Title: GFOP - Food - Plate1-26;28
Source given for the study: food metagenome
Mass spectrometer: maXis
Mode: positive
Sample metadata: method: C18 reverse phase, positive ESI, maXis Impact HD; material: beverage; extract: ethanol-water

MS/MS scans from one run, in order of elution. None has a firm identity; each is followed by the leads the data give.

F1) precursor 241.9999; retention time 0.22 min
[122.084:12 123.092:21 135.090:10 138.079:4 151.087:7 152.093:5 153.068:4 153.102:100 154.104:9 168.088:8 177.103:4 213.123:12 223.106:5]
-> Reads as inorganic or metal-containing ion. A better scan would help confirm this. (p = 0.78)

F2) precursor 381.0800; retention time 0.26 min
[203.053:100 [C6H12NaO6+] 204.056:4 205.068:13 379.175:3 381.079:11 [C15H18NaO10+ (precursor)]]
-> Best ion formula, uncertain: C15H18NaO10+. A better scan would help confirm this. (p = 0.86)

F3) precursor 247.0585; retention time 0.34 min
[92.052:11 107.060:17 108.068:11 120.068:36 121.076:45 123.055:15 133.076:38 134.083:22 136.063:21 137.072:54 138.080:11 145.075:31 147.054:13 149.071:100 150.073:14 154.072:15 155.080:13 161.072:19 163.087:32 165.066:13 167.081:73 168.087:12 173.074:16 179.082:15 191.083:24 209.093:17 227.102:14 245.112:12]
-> By mass alone: 107.060 C6H7N2+.

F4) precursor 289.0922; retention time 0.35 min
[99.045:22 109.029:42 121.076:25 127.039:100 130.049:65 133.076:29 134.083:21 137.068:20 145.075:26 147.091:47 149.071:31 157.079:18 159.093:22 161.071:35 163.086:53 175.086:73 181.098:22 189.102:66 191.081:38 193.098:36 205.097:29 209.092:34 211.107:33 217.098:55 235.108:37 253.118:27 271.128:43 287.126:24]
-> Ion formula C12H17O8+; adduct and structure open. A better scan would help confirm this. Some main peaks are unassigned, so the spectrum may be mixed.

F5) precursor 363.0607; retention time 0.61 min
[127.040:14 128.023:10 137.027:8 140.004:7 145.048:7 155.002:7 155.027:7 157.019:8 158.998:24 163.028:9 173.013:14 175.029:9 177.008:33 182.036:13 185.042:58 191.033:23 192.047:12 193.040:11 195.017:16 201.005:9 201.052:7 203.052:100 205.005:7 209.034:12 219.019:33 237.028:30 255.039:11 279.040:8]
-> Candidate ion formulas, none certain: C11H15N4O8S+ 0.16.

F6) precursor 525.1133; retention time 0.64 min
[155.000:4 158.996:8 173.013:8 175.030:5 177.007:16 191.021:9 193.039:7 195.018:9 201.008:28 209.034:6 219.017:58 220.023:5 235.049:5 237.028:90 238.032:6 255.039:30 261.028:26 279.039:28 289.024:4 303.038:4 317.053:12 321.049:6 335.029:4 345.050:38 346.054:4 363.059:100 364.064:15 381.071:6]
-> Mass differences fit C6H10O5 to 363.059, C6H12O6 to 345.050, C12H20O10 to 201.008.

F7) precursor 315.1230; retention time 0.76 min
[105.034:34 [C7H5O+ benzoyl] 107.052:5 110.072:7 147.111:5 149.060:100 [C9H9O2+ from *CCOC(=O)c1ccccc1] 150.064:10 156.081:4 159.002:4 177.006:4 191.040:4 253.092:7]
-> Likely Diethylene glycol dibenzoate, O=C(OCCOCCOC(=O)c1ccccc1)c1ccccc1 (C18H18O5, [M+H]+). A better scan would help confirm this. (p = 0.75).
Possible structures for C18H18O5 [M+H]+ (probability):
0.75 Diethylene glycol dibenzoate, O=C(OCCOCCOC(=O)c1ccccc1)c1ccccc1
0.25 none of these

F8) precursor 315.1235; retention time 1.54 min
[105.033:39 [C7H5O+ benzoyl] 131.001:7 149.014:8 149.060:100 [C9H9O2+ from *CCOC(=O)c1ccccc1] 150.063:13 169.049:6 [C8H9O4+] 176.093:5 216.125:8 221.028:7 239.044:5]
-> Likely Diethylene glycol dibenzoate, O=C(OCCOCCOC(=O)c1ccccc1)c1ccccc1 (C18H18O5, [M+H]+). A better scan would help confirm this. (p = 0.77).
Possible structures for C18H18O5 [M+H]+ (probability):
0.77 Diethylene glycol dibenzoate, O=C(OCCOCCOC(=O)c1ccccc1)c1ccccc1
0.23 none of these

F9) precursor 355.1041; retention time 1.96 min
[131.003:5 135.044:26 [C8H7O2+] 145.030:19 149.015:4 163.040:100 [C9H7O3+] 164.044:9 189.007:4 191.026:4 265.022:4]
-> Tentatively Isobiflorin, Cc1cc(=O)c2c(O)cc(O)c(C3OC(CO)C(O)C(O)C3O)c2o1 or a related isomer (C16H18O9, [M+H]+). A better scan would help confirm this. (p = 0.59).
Possible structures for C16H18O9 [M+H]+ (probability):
0.31 Isobiflorin, Cc1cc(=O)c2c(O)cc(O)c(C3OC(CO)C(O)C(O)C3O)c2o1
0.09 Biflorin, Cc1cc(=O)c2c(O)c(C3OC(CO)C(O)C(O)C3O)c(O)cc2o1
0.60 none of these

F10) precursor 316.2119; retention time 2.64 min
[81.072:8 84.077:5 102.091:27 [C5H12NO+] 105.034:33 [C7H5O+] 123.118:15 [C9H15+] 128.109:6 140.069:5 149.060:100 [C9H9O2+] 150.063:18 177.037:6 316.215:12 [C16H30NO5+ (precursor)]]
-> Ion C16H30NO5+, likely [M+H]+ of C16H29NO5; structure open. A better scan would help confirm this. (p = 0.84).
Possible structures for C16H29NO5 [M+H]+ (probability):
0.09 COC(=O)CCC(=O)OCCN1C(C)(C)CC(O)CC1(C)C
0.03 CC1(C)CC(OC(=O)CCCC(=O)O)CC(C)(C)N1CCO (in silico)
0.88 none of these

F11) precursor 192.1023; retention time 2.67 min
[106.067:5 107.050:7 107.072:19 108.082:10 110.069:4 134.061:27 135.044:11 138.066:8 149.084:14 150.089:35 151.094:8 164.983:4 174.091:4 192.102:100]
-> Best ion formula, uncertain: C11H14NO2+. This spectrum alone may not be enough to confirm it.

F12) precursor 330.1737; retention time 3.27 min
[97.066:5 [C6H9O+] 105.034:19 [C7H5O+] 107.085:10 [C8H11+] 121.101:35 [C9H13+] 122.027:5 [C3H8NO2S+] 123.082:8 125.095:12 [C8H13O+] 131.087:5 133.102:8 [C10H13+] 135.078:7 145.100:5 147.112:7 149.059:100 [C9H9O2+] 149.094:13 149.131:7 150.064:9 153.088:5 161.132:6 [C12H17+] 163.149:7 [C12H19+] 167.107:26 [C10H15O2+] 173.133:26 [C13H17+] 174.137:5 191.143:71 [C13H19O+] 192.148:6 209.153:18 [C13H21O2+] 210.160:6 241.125:37 [C13H21O2S+ (loss of C3H7NO2)] 242.129:10]
-> Best ion formula, uncertain: C16H28NO4S+. (p = 0.70)

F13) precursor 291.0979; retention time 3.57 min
[117.058:4 118.067:7 130.065:61 [C9H8N+] 131.068:5 132.081:32 [C9H10N+] 133.083:3 142.065:12 [C10H8N+] 143.070:6 144.080:10 [C10H10N+] 146.060:27 [C9H8NO+] 156.081:4 [C11H10N+] 157.077:9 [C10H9N2+] 158.082:8 159.092:100 [C10H11N2+] 160.094:13 170.059:35 [C11H8NO+] 171.063:5 184.074:16 [C9H12O4+•] 185.072:53 [C11H9N2O+] 186.076:7 188.070:45 [C11H10NO2+] 199.087:4 200.071:11 [C12H10NO2+ (loss of C2H5NO3)] 201.100:7 202.109:4 227.081:25 [C13H11N2O2+ (loss of CH2O2 + H2O)] 228.090:3 245.092:13 [C13H13N2O3+ (loss of CH2O2)]]
-> [M+H]+ of C14H14N2O5; best candidate, uncertain: Malonyltryptophan, O=C(O)CC(=O)NC(Cc1c[nH]c2ccccc12)C(=O)O. Class: Carboxylic acids and derivatives. (p = 0.66).
Possible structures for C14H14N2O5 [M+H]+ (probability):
0.66 Malonyltryptophan, O=C(O)CC(=O)NC(Cc1c[nH]c2ccccc12)C(=O)O
0.34 none of these

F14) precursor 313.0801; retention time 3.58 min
[86.096:6 105.035:28 131.005:6 149.013:12 149.060:100 [C9H9O2+] 150.062:6 157.130:5 167.025:7]
-> [M+Na]+ of C14H14N2O5; best candidate, uncertain: Malonyltryptophan, O=C(O)CC(=O)NC(Cc1c[nH]c2ccccc12)C(=O)O. Class: Carboxylic acids and derivatives. This ion alone may not settle the call. (p = 0.63)

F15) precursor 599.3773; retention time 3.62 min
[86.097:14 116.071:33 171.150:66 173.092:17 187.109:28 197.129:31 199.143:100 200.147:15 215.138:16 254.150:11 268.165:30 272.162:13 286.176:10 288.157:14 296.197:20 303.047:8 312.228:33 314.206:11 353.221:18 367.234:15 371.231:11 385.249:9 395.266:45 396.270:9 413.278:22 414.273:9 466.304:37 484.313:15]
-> By mass alone: 171.150 C9H19N2O+, 116.071 C5H10NO2+, 86.097 C5H12N+.

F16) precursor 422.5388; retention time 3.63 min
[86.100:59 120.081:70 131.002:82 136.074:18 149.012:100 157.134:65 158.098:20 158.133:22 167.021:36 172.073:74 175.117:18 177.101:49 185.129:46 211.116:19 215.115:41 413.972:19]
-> By mass alone: 158.098 C11H12N+, 120.081 C8H10N+. Commonly read as 120.081 (phenylalanine immonium), though other structures fit.

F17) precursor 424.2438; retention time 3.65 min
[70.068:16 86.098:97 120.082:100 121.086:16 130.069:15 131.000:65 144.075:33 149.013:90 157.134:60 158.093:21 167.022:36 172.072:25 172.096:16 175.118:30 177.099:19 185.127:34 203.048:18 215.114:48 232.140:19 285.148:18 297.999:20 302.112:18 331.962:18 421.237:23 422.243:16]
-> By mass alone: 157.134 C8H17N2O+, 120.082 C8H10N+. Commonly read as 120.082 (phenylalanine immonium), though other structures fit.

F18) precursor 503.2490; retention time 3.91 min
[121.101:3 133.100:27 137.096:18 [C9H13O+] 145.050:4 149.099:3 149.132:10 [C11H17+] 151.112:10 [C10H15O+] 165.127:15 [C11H17O+] 191.144:25 [C13H19O+] 192.149:4 209.154:100 [C13H21O2+] 210.156:19]
-> Tentatively CC1=C(C=CC(C)OC2OC(COC3OCC(O)C(O)C3O)C(O)C(O)C2O)C(C)(C)CC(=O)C1 or a related isomer (C24H38O11, [M+H]+). Class: Fatty Acyls. (p = 0.51).
Possible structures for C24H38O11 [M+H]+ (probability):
0.25 CC1=C(C=CC(C)OC2OC(COC3OCC(O)C(O)C3O)C(O)C(O)C2O)C(C)(C)CC(=O)C1
0.07 CC1=CC(=O)CC(C)(C)C1C=CC(C)OC1OC(COC2OC(CO)C(O)C2O)C(O)C(O)C1O
0.05 CC1=C(C=CC(C)OC2OC(CO)C(O)C(O)C2OC2OCC(O)(CO)C2O)C(C)(C)CC(=O)C1
0.03 3-Oxo-alpha-ionol 9-[apiosyl-(1->6)-glucoside], CC1=CC(=O)CC(C)(C)C1C=CC(C)OC1OC(COC2OCC(O)(CO)C2O)C(O)C(O)C1O
0.60 none of these

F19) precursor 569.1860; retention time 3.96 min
[107.049:68 [C7H7O+] 108.050:4 115.038:7 [C5H7O3+] 127.038:5 133.046:3 145.051:3 149.059:9 [C9H9O2+] 169.049:39 [C8H9O4+] 170.055:4 174.054:3 211.062:4 275.092:100 [C15H15O5+] 276.096:24 317.100:8]
-> Ion C26H33O14+, likely [M+H]+ of C26H32O14; structure open. Class: Flavonoids. (p = 1.00).
Possible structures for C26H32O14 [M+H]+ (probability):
0.30 O=C(CCc1ccc(O)cc1)c1c(O)cc(O)cc1OC1OC(COC2OCC(O)C(O)C2O)C(O)C(O)C1O
0.04 Phloretin xylosyl-galactoside, O=C(CCc1ccc(O)cc1)c1c(O)cc(O)cc1OC1OC(CO)C(O)C(O)C1OC1OC(CO)C(O)C1O
0.66 none of these
